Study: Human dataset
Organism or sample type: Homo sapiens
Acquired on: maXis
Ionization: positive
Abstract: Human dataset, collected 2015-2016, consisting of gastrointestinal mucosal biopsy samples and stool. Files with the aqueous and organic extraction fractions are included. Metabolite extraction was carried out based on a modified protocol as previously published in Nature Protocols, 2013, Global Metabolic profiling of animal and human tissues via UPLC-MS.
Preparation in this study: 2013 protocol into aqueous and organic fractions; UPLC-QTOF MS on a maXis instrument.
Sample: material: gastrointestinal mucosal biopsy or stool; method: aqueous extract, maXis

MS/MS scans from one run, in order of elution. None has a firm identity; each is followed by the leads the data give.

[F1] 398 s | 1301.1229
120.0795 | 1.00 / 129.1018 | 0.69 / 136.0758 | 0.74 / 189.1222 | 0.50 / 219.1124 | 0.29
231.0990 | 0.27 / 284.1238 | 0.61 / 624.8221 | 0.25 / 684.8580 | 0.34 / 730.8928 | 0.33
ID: By mass alone: 136.0758 C8H10NO+. Often a marker: 136.0758 (tyrosine immonium); isomers are possible. Formula: undetermined. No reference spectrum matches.

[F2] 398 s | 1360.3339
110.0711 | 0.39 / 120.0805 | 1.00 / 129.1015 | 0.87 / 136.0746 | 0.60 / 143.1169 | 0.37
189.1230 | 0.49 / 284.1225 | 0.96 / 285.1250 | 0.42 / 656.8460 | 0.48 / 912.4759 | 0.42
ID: Formula: undetermined. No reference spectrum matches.

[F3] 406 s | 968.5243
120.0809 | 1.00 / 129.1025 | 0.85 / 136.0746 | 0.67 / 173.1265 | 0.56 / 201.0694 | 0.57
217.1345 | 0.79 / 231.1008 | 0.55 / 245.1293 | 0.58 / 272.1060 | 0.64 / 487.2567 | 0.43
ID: Formula: undetermined. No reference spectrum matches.

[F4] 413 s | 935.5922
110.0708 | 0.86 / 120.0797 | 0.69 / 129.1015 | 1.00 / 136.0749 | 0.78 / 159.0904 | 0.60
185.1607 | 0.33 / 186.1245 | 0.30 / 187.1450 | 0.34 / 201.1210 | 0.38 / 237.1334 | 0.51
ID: By mass alone: 159.0904 C10H11N2+. Often a marker: 159.0904 (tryptophan immonium); isomers are possible. Formula: undetermined. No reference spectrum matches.

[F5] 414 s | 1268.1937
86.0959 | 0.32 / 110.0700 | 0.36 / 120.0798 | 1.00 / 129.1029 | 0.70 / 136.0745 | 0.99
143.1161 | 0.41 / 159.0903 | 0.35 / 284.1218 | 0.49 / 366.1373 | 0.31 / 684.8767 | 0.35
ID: By mass alone: 86.0959 C5H12N+. Often a marker: 86.0959 (leucine or isoleucine immonium); isomers are possible. Formula: undetermined. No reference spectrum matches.

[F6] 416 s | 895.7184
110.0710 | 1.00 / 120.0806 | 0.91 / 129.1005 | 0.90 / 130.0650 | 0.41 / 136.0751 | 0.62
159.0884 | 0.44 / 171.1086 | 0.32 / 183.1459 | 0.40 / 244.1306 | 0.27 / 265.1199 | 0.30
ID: By mass alone: 130.0650 C9H8N+. Often a marker: 130.0650 (indole methylene); isomers are possible. Formula: undetermined. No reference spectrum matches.

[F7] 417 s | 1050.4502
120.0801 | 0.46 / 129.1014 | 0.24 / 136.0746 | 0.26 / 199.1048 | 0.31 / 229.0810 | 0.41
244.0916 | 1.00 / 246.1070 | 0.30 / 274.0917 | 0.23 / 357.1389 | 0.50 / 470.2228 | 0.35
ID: Formula: undetermined. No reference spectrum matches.

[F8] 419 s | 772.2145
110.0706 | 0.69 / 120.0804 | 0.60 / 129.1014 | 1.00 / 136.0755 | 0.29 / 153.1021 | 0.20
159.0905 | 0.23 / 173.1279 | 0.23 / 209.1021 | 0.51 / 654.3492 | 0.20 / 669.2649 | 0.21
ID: By mass alone: 153.1021 C8H13N2O+. Formula: undetermined. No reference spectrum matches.
